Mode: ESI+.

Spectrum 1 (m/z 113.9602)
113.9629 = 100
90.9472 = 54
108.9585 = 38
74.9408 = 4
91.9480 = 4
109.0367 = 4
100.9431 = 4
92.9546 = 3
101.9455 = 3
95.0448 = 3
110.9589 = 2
Reads as inorganic or metal-containing ion. Eluted at 735 s.

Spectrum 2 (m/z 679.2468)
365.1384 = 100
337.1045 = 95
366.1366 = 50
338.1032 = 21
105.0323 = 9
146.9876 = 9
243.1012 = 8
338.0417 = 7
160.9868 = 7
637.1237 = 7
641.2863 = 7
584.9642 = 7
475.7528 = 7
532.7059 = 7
Best ion formula, uncertain: C35H35N8O5S+. A better scan would help confirm this. Eluted at 735 s.
Ranked candidates for C35H34N8O5S [M+H]+: [C-]#[N+]C(=Cc1cc2c(s1)-c1ccc(N(C)CCOC(=O)NCc3ccc(COc4nc(N)nc5nc[nH]c45)cc3)cc1C2(C)C)C(=O)OC 0.13; COC(=O)C(C#N)=Cc1cc2c(s1)-c1ccc(N(C)CCOC(=O)NCc3ccc(COc4nc(N)nc5nc[nH]c45)cc3)cc1C2(C)C 0.07; other 0.80

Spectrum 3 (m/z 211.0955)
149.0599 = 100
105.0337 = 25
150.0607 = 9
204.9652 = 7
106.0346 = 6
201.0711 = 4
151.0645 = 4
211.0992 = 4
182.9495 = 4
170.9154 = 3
Likely 2-(2-Hydroxyethoxy)ethyl benzoate, O=C(OCCOCCO)c1ccccc1 (C11H14O4, [M+H]+). Likely class: Benzene and substituted derivatives. A better scan would help confirm this. Eluted at 738 s.
Ranked candidates for C11H14O4 [M+H]+: 2-(2-Hydroxyethoxy)ethyl benzoate, O=C(OCCOCCO)c1ccccc1 0.71; other 0.29
Peak assignments: m/z 105.0337 C7H5O+ benzoyl; m/z 149.0599 C9H9O2+ (piece *CCOC(=O)c1ccccc1)

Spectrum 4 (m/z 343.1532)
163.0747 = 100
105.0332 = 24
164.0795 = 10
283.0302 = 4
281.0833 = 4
Likely Di(propylene glycol) dibenzoate, CC(COCC(C)OC(=O)c1ccccc1)OC(=O)c1ccccc1 or a close isomer (C20H22O5, [M+H]+). Likely class: Benzene and substituted derivatives. A better scan would help confirm this. Eluted at 740 s.
Ranked candidates for C20H22O5 [M+H]+: Di(propylene glycol) dibenzoate, CC(COCC(C)OC(=O)c1ccccc1)OC(=O)c1ccccc1 0.39; 2-(2-benzoyloxypropoxy)propyl benzoate, CC(COC(=O)c1ccccc1)OCC(C)OC(=O)c1ccccc1 0.09; 3-(3-benzoyloxypropoxy)propyl benzoate, O=C(OCCCOCCCOC(=O)c1ccccc1)c1ccccc1 0.08; 2-(1-benzoyloxypropan-2-yloxy)propyl benzoate, CC(COC(=O)c1ccccc1)OC(C)COC(=O)c1ccccc1 0.07; other 0.37
Peak assignments: m/z 105.0332 C7H5O+; m/z 163.0747 C10H11O2+

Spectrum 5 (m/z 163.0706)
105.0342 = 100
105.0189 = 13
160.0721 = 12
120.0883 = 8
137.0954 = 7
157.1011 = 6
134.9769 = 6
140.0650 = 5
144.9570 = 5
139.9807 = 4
By mass alone: 105.0189 C3H5O4+. Eluted at 743 s.

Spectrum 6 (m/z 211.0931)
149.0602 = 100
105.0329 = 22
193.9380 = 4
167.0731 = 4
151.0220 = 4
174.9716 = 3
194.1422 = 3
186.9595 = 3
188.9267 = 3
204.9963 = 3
Best ion formula, uncertain: C9H16NaO4+. A better scan would help confirm this. Eluted at 748 s.

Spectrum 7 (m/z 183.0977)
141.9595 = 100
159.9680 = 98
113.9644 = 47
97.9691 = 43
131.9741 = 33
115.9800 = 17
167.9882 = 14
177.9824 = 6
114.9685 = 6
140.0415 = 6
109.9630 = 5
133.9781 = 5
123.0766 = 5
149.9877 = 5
Reads as inorganic or metal-containing ion. Eluted at 751 s.

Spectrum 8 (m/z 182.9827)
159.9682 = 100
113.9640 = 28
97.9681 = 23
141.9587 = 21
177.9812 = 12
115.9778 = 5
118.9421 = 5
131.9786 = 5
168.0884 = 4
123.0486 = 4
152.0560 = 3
Reads as inorganic or metal-containing ion. Eluted at 755 s.

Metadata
Organism: Homo sapiens
Mass spectrometer: maXis
Preparation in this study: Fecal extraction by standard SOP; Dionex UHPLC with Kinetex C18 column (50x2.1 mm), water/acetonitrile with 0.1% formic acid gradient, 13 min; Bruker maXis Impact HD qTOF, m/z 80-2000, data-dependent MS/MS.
Material: feces
Dataset: Danone fermentation study
Keywords: fecal, fermentation, fermented foods
